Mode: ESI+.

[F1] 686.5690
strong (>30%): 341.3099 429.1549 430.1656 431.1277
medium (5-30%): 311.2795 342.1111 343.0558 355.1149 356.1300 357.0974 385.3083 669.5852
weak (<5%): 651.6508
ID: The ion is C43H76NO5+. This scan alone may not settle the call. Some main peaks are unassigned, so the spectrum may be mixed. RT 61.2 min.

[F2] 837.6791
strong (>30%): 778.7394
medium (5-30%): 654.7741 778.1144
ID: The ion is C47H95N2NaO6P+. This scan alone may not settle the call. Some main peaks are unassigned, so the spectrum may be mixed. RT 61.6 min.

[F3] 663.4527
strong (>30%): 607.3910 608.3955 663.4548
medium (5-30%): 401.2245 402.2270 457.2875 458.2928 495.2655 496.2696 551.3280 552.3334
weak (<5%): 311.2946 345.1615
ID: Tentative composition C42H64O4P+. RT 62.1 min.

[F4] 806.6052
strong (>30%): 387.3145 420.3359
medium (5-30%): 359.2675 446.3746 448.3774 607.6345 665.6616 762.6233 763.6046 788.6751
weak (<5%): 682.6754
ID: Tentative composition C47H85NO7P+. This scan alone may not settle the call. RT 62.0 min.
Peaks:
387.3145: C25H41NO2+•
446.3746: C25H53NO3P+
448.3774: C28H50NO3+
763.6046: C46H84O6P+ (loss of HNCO)

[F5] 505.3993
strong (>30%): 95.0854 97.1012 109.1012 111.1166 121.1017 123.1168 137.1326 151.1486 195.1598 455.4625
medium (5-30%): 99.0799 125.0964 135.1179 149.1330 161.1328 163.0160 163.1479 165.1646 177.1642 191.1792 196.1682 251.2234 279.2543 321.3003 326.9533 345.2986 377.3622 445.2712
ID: Tentative composition C30H53N2O4+. This scan alone may not settle the call. RT 62.0 min.
Peaks:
95.0854: C7H11+
97.1012: C7H13+
99.0799: C6H11O+
109.1012: C8H13+
111.1166: C8H15+
121.1017: C9H13+
123.1168: C9H15+
125.0964: C8H13O+
135.1179: C10H15+
137.1326: C10H17+
149.1330: C11H17+
151.1486: C11H19+
161.1328: C12H17+
163.1479: C12H19+
165.1646: C12H21+
177.1642: C13H21+
191.1792: C14H23+

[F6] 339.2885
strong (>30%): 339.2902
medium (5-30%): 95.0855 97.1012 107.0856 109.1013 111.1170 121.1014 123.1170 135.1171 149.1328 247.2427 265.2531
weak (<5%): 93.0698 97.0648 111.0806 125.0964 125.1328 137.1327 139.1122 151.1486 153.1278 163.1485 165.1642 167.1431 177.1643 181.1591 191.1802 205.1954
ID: Ion C21H39O3+, likely [M+H-H2O]+ of C21H40O4; structure open. RT 61.2 min.
Peaks:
93.0698: C7H9+
95.0855: C7H11+
97.0648: C6H9O+
97.1012: C7H13+
107.0856: C8H11+
109.1013: C8H13+
111.0806: C7H11O+
111.1170: C8H15+
121.1014: C9H13+
123.1170: C9H15+
125.0964: C8H13O+
125.1328: C9H17+
135.1171: C10H15+
137.1327: C10H17+
139.1122: C9H15O+
149.1328: C11H17+ (loss of C10H22O3)
151.1486: C11H19+ (loss of C10H20O3)
153.1278: C10H17O+ (loss of C11H22O2)
163.1485: C12H19+ (loss of C9H20O3)
165.1642: C12H21+ (loss of C9H18O3)
167.1431: C11H19O+ (loss of C10H20O2)
177.1643: C13H21+ (loss of C8H18O3)
181.1591: C12H21O+ (loss of C9H18O2)
191.1802: C14H23+ (loss of C7H16O3)
205.1954: C15H25+ (loss of C6H14O3)
247.2427: C18H31+ (loss of C3H8O3)
265.2531: C18H33O+ (loss of C3H6O2)
339.2902: precursor

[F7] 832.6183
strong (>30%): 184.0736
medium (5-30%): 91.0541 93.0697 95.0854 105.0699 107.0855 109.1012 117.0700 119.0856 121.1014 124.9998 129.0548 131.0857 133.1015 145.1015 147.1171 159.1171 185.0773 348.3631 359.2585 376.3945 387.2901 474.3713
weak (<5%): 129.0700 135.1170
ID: Tentative composition C49H87NO7P+. RT 62.0 min.
Peaks:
91.0541: C7H7+
93.0697: C7H9+
95.0854: C7H11+
105.0699: C8H9+
107.0855: C8H11+
109.1012: C8H13+
117.0700: C9H9+
119.0856: C9H11+
121.1014: C9H13+
124.9998: C2H6O4P+
129.0548: C6H9O3+
129.0700: C10H9+
131.0857: C10H11+
133.1015: C10H13+
135.1170: C10H15+
145.1015: C11H13+
147.1171: C11H15+
159.1171: C12H15+
184.0736: C5H15NO4P+
348.3631: C24H46N+
359.2585: C23H35O3+
376.3945: C26H50N+
387.2901: C25H39O3+
474.3713: C26H53NO4P+

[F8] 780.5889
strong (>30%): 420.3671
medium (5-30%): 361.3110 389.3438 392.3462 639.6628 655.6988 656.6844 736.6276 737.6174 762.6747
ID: Tentative composition C45H83NO7P+. This scan alone may not settle the call. RT 61.5 min.

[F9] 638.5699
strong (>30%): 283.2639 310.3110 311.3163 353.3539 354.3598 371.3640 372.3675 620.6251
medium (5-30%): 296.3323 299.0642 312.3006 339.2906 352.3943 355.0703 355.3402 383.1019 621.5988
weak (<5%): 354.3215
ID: Tentative composition C39H76NO5+. RT 61.4 min.

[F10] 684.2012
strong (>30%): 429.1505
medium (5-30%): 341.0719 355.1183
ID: Likely siloxane background ion. This scan alone may not settle the call. RT 61.3 min.

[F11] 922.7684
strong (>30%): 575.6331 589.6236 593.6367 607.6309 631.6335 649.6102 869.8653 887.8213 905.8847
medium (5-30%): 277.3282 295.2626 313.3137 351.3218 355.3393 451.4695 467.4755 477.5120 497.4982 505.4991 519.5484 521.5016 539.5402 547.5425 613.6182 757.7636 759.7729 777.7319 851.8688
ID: The ion is C55H104NO9+. This scan alone may not settle the call. RT 61.2 min.

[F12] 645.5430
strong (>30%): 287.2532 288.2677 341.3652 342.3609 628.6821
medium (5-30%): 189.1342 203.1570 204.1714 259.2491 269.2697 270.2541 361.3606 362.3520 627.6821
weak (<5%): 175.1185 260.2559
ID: Tentative composition C41H73O5+. This scan alone may not settle the call. Some main peaks are unassigned, so the spectrum may be mixed. RT 61.8 min.

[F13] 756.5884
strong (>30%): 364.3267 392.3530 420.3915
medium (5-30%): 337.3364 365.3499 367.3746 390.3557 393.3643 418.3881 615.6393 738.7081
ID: Tentative composition C43H83NO7P+. This scan alone may not settle the call. RT 61.4 min.

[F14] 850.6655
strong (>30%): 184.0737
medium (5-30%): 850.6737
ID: Probably PC O-42:5, C50H92NO7P, as [M+H]+. RT 61.2 min.
Peaks:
184.0737: C5H15NO4P+
850.6737: precursor

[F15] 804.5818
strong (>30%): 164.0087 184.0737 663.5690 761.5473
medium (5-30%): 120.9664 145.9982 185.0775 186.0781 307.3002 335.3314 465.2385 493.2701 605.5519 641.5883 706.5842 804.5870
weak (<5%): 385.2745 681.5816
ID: Tentative composition C45H84NNaO7P+. RT 62.1 min.
Peaks:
145.9982: C2H6NNaO3P+
164.0087: C2H8NNaO4P+
307.3002: C21H39O+
335.3314: C23H43O+
385.2745: C25H37O3+
465.2385: C23H39NaO6P+
493.2701: C25H43NaO6P+
605.5519: C39H73O4+ (loss of C6H11NNaO3P)
641.5883: C43H77O3+ (loss of C2H7NNaO4P)
663.5690: C43H76NaO3+ (loss of C2H8NO4P)
761.5473: C43H79NaO7P+ (loss of C2H5N)
804.5870: precursor

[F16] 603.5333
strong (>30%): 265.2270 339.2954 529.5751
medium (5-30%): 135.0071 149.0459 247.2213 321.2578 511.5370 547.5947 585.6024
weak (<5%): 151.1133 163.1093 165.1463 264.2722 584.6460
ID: Tentative composition C39H71O4+. Some main peaks are unassigned, so the spectrum may be mixed. RT 61.5 min.

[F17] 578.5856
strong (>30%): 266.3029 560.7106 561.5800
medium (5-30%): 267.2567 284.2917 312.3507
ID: Tentative composition C38H76NO2+. Some main peaks are unassigned, so the spectrum may be mixed. RT 62.1 min.

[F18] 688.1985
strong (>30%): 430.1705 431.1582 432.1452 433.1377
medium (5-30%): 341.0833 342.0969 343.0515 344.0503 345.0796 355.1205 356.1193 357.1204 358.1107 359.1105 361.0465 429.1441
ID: Tentative formulas, best first: C34H35NNaO13+, score 0.15. RT 61.3 min.

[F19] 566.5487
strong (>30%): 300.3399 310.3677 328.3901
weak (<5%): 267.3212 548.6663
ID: The ion is C36H72NO3+. This scan alone may not settle the call. Some main peaks are unassigned, so the spectrum may be mixed. RT 61.7 min.

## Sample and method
Organism: Homo sapiens
Mass spectrometer: LTQ Orbitrap Velos
Sample metadata: treatment: MERS-CoV delta4b mutant infection; method: lipidomics, positive mode; material: Calu-3 2B4 cells; time: 0 hours
Study: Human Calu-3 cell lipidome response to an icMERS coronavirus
